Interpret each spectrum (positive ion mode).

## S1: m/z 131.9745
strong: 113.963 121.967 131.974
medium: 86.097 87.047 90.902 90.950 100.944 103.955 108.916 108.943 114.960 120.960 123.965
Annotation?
Likely inorganic or metal-containing ion. (p = 0.80). RT 11.1 min.

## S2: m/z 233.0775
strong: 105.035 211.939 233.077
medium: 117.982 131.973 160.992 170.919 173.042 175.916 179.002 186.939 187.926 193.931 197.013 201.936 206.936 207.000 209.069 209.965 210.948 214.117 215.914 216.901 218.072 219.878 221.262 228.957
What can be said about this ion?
Best ion formula, uncertain: C11H14NaO4+. Another ion of the same compound would help confirm this. Some main peaks are unassigned, so the spectrum may be mixed. RT 11.2 min.

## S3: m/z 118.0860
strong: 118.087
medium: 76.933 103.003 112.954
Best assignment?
Composition C5H12NO2+; not identified further. RT 11.4 min.

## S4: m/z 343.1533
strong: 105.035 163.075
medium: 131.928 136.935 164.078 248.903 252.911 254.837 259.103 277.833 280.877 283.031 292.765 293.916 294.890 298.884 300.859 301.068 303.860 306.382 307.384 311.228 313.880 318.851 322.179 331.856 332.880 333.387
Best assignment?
[M+H]+ of C20H22O5; probably Di(propylene glycol) dibenzoate, CC(COCC(C)OC(=O)c1ccccc1)OC(=O)c1ccccc1 or a near isomer. (p = 0.75). RT 11.3 min.
Structure candidates for C20H22O5 [M+H]+, most likely first: Di(propylene glycol) dibenzoate, CC(COCC(C)OC(=O)c1ccccc1)OC(=O)c1ccccc1, p=0.43; 2-(2-benzoyloxypropoxy)propyl benzoate, CC(COC(=O)c1ccccc1)OCC(C)OC(=O)c1ccccc1, p=0.07; 3-(3-benzoyloxypropoxy)propyl benzoate, O=C(OCCCOCCCOC(=O)c1ccccc1)c1ccccc1, p=0.06; other, p=0.44
Peaks: 163.075 C10H11O2+

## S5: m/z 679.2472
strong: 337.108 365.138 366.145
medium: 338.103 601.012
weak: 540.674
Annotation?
Best ion formula, uncertain: C35H35N8O5S+. This scan alone may not settle the call. (p = 0.67). RT 12.7 min.
Structure candidates for C35H34N8O5S [M+H]+, most likely first: [C-]#[N+]C(=Cc1cc2c(s1)-c1ccc(N(C)CCOC(=O)NCc3ccc(COc4nc(N)nc5nc[nH]c45)cc3)cc1C2(C)C)C(=O)OC, p=0.20; COC(=O)C(C#N)=Cc1cc2c(s1)-c1ccc(N(C)CCOC(=O)NCc3ccc(COc4nc(N)nc5nc[nH]c45)cc3)cc1C2(C)C, p=0.10; other, p=0.70

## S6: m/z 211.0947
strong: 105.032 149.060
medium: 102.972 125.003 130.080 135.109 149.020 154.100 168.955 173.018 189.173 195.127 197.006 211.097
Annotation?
Best ion formula, uncertain: C9H16NaO4+. This scan alone may not settle the call. RT 11.5 min.

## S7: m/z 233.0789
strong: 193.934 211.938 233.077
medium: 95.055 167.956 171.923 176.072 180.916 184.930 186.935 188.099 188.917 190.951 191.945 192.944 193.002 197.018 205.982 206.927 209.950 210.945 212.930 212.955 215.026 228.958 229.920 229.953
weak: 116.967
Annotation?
Best ion formula, uncertain: C11H14NaO4+. Another ion of the same compound would help confirm this. Some main peaks are unassigned, so the spectrum may be mixed. RT 11.2 min.

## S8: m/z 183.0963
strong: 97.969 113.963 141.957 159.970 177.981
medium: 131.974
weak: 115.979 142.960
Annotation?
Likely inorganic or metal-containing ion. (p = 0.80). RT 11.5 min.

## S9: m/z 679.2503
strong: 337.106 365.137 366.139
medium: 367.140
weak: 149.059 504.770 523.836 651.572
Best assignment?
Candidate ion formulas, none certain: C35H39N2O12+ (score 0.10, explains 56%). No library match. RT 12.1 min.

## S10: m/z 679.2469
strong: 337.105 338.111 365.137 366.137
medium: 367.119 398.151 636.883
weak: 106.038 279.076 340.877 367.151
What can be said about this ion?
C35H35N8O5S+; most likely C35H34N8O5S as [M+H]+. No structure assigned. This scan alone may not settle the call. (p = 0.71). RT 12.8 min.
Structure candidates for C35H34N8O5S [M+H]+, most likely first: [C-]#[N+]C(=Cc1cc2c(s1)-c1ccc(N(C)CCOC(=O)NCc3ccc(COc4nc(N)nc5nc[nH]c45)cc3)cc1C2(C)C)C(=O)OC, p=0.21; COC(=O)C(C#N)=Cc1cc2c(s1)-c1ccc(N(C)CCOC(=O)NCc3ccc(COc4nc(N)nc5nc[nH]c45)cc3)cc1C2(C)C, p=0.10; other, p=0.69

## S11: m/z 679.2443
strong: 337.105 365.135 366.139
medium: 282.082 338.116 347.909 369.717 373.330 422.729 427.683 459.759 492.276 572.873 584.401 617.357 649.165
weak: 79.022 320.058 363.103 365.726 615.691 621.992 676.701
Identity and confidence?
Best ion formula, uncertain: C35H35N8O5S+. This scan alone may not settle the call. (p = 0.73). RT 11.8 min.
Structure candidates for C35H34N8O5S [M+H]+, most likely first: [C-]#[N+]C(=Cc1cc2c(s1)-c1ccc(N(C)CCOC(=O)NCc3ccc(COc4nc(N)nc5nc[nH]c45)cc3)cc1C2(C)C)C(=O)OC, p=0.13; COC(=O)C(C#N)=Cc1cc2c(s1)-c1ccc(N(C)CCOC(=O)NCc3ccc(COc4nc(N)nc5nc[nH]c45)cc3)cc1C2(C)C, p=0.06; other, p=0.81
Peaks: 79.022 C2H7OS+; 282.082 C10H12N5O5+

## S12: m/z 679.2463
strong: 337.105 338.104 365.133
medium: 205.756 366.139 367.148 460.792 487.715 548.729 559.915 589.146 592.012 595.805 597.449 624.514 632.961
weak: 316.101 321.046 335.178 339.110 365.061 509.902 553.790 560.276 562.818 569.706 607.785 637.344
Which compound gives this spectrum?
C35H35N8O5S+; most likely C35H34N8O5S as [M+H]+. No structure assigned. This scan alone may not settle the call. (p = 0.75). RT 11.6 min.
Structure candidates for C35H34N8O5S [M+H]+, most likely first: [C-]#[N+]C(=Cc1cc2c(s1)-c1ccc(N(C)CCOC(=O)NCc3ccc(COc4nc(N)nc5nc[nH]c45)cc3)cc1C2(C)C)C(=O)OC, p=0.21; COC(=O)C(C#N)=Cc1cc2c(s1)-c1ccc(N(C)CCOC(=O)NCc3ccc(COc4nc(N)nc5nc[nH]c45)cc3)cc1C2(C)C, p=0.12; other, p=0.67
Peaks: 316.101 C17H18NO3S+; 560.276 C33H34N7O2+

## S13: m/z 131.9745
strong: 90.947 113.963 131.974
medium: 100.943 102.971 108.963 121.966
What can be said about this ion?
Likely inorganic or metal-containing ion. This scan alone may not settle the call. (p = 0.78). RT 11.2 min.

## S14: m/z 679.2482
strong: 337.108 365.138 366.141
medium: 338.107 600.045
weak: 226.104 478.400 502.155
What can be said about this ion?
Best ion formula, uncertain: C35H35N8O5S+. This scan alone may not settle the call. (p = 0.69). RT 12.1 min.
Structure candidates for C35H34N8O5S [M+H]+, most likely first: [C-]#[N+]C(=Cc1cc2c(s1)-c1ccc(N(C)CCOC(=O)NCc3ccc(COc4nc(N)nc5nc[nH]c45)cc3)cc1C2(C)C)C(=O)OC, p=0.21; COC(=O)C(C#N)=Cc1cc2c(s1)-c1ccc(N(C)CCOC(=O)NCc3ccc(COc4nc(N)nc5nc[nH]c45)cc3)cc1C2(C)C, p=0.08; other, p=0.71
Peaks: 226.104 C7H12N7O2+

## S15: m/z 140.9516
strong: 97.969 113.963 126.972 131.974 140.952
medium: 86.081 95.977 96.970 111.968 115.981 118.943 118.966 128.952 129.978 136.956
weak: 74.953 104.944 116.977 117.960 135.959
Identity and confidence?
Likely inorganic or metal-containing ion. (p = 0.80). RT 11.2 min.

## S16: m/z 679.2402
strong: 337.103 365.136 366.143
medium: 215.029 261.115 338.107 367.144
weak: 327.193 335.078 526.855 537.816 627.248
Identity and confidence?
Best ion formula, uncertain: C35H35N8O5S+. This scan alone may not settle the call. (p = 0.65). RT 12.9 min.
Structure candidates for C35H34N8O5S [M+H]+, most likely first: [C-]#[N+]C(=Cc1cc2c(s1)-c1ccc(N(C)CCOC(=O)NCc3ccc(COc4nc(N)nc5nc[nH]c45)cc3)cc1C2(C)C)C(=O)OC, p=0.13; COC(=O)C(C#N)=Cc1cc2c(s1)-c1ccc(N(C)CCOC(=O)NCc3ccc(COc4nc(N)nc5nc[nH]c45)cc3)cc1C2(C)C, p=0.05; other, p=0.82

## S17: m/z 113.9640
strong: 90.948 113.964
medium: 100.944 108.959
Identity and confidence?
Probably not a sample metabolite as such: iron adduct ion, FeC2H4NO+. (p = 0.96). RT 11.2 min.

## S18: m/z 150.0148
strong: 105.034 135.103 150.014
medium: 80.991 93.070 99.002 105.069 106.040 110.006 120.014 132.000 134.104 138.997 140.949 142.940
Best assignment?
No confident formula. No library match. RT 11.7 min.

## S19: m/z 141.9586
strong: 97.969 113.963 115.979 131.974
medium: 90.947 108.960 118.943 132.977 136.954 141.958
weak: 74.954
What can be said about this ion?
Likely inorganic or metal-containing ion. (p = 0.80). RT 11.1 min.

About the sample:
Acquired on: maXis
Run type: blank
Dataset: Danone fermentation study
Keywords: fecal, fermentation, fermented foods
Accession: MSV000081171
